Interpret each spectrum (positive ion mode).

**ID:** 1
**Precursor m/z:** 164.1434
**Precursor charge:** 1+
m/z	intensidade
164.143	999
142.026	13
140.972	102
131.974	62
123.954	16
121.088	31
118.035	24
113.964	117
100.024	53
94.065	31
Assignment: The ion is C11H18N+. This scan alone may not settle the call. Retention 3.7 min.

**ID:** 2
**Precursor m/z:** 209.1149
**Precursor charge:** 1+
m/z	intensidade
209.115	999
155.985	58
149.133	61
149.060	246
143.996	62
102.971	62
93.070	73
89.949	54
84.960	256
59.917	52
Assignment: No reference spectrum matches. Formula: undetermined. Retention 3.7 min.

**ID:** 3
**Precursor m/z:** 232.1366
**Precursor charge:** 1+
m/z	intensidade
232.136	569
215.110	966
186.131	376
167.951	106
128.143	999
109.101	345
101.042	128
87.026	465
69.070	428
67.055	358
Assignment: Tentatively 2-heptyl-1,3-thiazolidine-4-carboxylic acid, CCCCCCCC1NC(C(=O)O)CS1 (C11H21NO2S, [M+H]+). Likely class: Carboxylic acids and derivatives. (p = 0.70). Retention 4.0 min.
Peak assignments: 67.055 = C5H7+ | 69.070 = C5H9+ | 87.026 = C4H7S+ | 101.042 = C5H9S+ | 109.101 = C8H13+ | 128.143 = C8H18N+ | 186.131 = C10H20NS+ (loss of CH2O2) | 215.110 = C11H19O2S+ (loss of NH3) | 232.136 = C11H22NO2S+ (precursor)
Chance of each structure for C11H21NO2S [M+H]+: 2-heptyl-1,3-thiazolidine-4-carboxylic acid, CCCCCCCC1NC(C(=O)O)CS1 (70%) | 2-heptan-3-yl-1,3-thiazolidine-4-carboxylic acid, CCCCC(CC)C1NC(C(=O)O)CS1 (3%) | other (27%)

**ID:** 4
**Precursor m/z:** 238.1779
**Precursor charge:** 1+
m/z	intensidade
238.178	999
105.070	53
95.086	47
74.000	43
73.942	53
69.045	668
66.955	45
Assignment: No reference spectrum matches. Formula: undetermined. Retention 4.0 min.

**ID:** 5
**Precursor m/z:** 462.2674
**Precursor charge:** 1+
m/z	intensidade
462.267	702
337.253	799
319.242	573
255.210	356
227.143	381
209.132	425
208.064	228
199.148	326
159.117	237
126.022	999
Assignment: Best ion formula, uncertain: C26H40NO4S+. (p = 0.64). Retention 4.1 min.
Peak assignments: 126.022 = C2H8NO3S+ | 159.117 = C12H15+ | 199.148 = C15H19+ | 208.064 = C7H14NO4S+ | 209.132 = C16H17+ | 227.143 = C16H19O+ | 255.210 = C19H27+ | 319.242 = C24H31+ | 337.253 = C24H33O+ | 462.267 = C26H40NO4S+ (precursor)

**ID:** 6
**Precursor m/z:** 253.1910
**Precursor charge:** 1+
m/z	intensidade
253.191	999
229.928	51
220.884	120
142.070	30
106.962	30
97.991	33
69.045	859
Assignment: Best ion formula, uncertain: C14H25N2O2+. (p = 0.73). Retention 4.2 min.
Peak assignments: 69.045 = C3H5N2+ | 253.191 = C14H25N2O2+ (precursor)
Chance of each structure for C14H24N2O2 [M+H]+: 11-imidazol-1-ylundecanoic acid, O=C(O)CCCCCCCCCCn1ccnc1 (13%) | other (87%)

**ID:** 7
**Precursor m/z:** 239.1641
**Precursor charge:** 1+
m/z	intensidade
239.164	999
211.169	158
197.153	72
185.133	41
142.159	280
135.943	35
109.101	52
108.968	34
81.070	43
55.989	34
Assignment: The ion is C14H23O3+. This scan alone may not settle the call. (p = 0.96). Retention 4.2 min.
Peak assignments: 81.070 = C6H9+ | 109.101 = C8H13+ | 185.133 = C14H17+ (loss of 3 H2O) | 197.153 = C12H21O2+ (loss of C2H2O) | 211.169 = C13H23O2+ (loss of CO) | 239.164 = C14H23O3+ (precursor)

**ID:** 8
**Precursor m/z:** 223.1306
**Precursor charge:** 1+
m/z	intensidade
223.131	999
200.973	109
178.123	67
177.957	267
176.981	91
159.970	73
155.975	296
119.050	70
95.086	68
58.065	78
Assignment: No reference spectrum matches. Formula: undetermined. Retention 4.2 min.

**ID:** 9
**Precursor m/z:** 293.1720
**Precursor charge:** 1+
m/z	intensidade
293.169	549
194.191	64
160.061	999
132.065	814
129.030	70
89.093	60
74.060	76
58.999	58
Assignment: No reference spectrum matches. Formula: undetermined. Retention 4.4 min.

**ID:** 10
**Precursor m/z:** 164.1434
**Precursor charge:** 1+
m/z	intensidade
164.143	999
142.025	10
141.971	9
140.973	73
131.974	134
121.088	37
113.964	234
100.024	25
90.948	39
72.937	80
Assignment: Best ion formula, uncertain: C11H18N+. This ion alone may not settle the call. Retention 4.8 min.

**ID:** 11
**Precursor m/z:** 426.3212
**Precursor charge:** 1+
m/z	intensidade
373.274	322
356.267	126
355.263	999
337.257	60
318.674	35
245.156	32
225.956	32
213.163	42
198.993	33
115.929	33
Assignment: cholic acid, CC(CCC(=O)O)C1CCC2C3C(O)CC4CC(O)CCC4(C)C3CC(O)C12C or a close isomer (C24H40O5, [M+NH4]+). Likely class: Steroids and steroid derivatives. This scan alone may not settle the call. (p = 0.93). Retention 4.9 min.
Peak assignments: 355.263 = C24H35O2+ (loss of H9NO3) | 373.274 = C24H37O3+ (loss of 2 H2O + NH3)
Chance of each structure for C24H40O5 [M+NH4]+: cholic acid, CC(CCC(=O)O)C1CCC2C3C(O)CC4CC(O)CCC4(C)C3CC(O)C12C (41%) | Muricholic acid, CC(CCC(=O)O)C1CCC2C3C(O)C(O)C4CC(O)CCC4(C)C3CCC12C (9%) | CC(CCC(=O)O)C1C(O)CC2C3C(O)CC4CCCCC4(C)C3CC(O)C21C (6%) | CC(CCC(=O)O)C1CC(O)C2C3CCC4CC(O)CCC4(C)C3C(O)CC12C (4%) | 1,3,12-Trihydroxycholan-24-oic acid, CC(CCC(=O)O)C1CCC2C3CCC4CC(O)CC(O)C4(C)C3CC(O)C12C (4%) | other (36%)

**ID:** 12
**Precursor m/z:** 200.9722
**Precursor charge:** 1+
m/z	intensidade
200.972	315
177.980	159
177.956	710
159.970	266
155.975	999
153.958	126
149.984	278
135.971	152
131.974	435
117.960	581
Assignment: Reads as inorganic or metal-containing ion. (p = 0.80). Retention 5.2 min.

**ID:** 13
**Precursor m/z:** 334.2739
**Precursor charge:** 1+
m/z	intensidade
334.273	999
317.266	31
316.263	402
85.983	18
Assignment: Ion C21H36NO2+, likely [M+H]+ of C21H35NO2; structure open. (p = 0.73). Retention 5.2 min.
Peak assignments: 316.263 = C21H34NO+ (loss of H2O) | 334.273 = C21H36NO2+ (precursor)
Chance of each structure for C21H35NO2 [M+H]+: Preubetain H, CC(O)CCCCCCCC1CC(O)C(Cc2ccccc2)N1C (7%) | Preubetain I, CCC(O)CCCCCCC1CC(O)C(Cc2ccccc2)N1C (4%) | Preubetain K, CCCC(O)CCCCCC1CC(O)C(Cc2ccccc2)N1C (3%) | other (86%)

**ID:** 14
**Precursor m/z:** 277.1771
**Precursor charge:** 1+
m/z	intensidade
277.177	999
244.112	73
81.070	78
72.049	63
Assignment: Best ion formula, uncertain: C15H26NaO3+. This ion alone may not settle the call. Retention 5.2 min.

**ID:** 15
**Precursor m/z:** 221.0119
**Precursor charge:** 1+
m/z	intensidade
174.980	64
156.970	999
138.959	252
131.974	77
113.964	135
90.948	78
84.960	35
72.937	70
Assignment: Reads as inorganic or metal-containing ion. (p = 0.80). Retention 5.2 min.

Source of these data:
Source: Rattus norvegicus
MS platform: Q Exactive
Preparation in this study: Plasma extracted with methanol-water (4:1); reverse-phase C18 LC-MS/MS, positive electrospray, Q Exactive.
Sample: extract: methanol-water (4:1); material: blood plasma; method: C18 reverse phase, positive mode, Q Exactive; treatment: prebiotic diet; time: day 60; light cycle: circadian disruption; latitude and longitude as deposited: 40.10 N, 102.50 W; strain: Sprague-Dawley
Data set: ONR Primary - Rat - plasma
MassIVE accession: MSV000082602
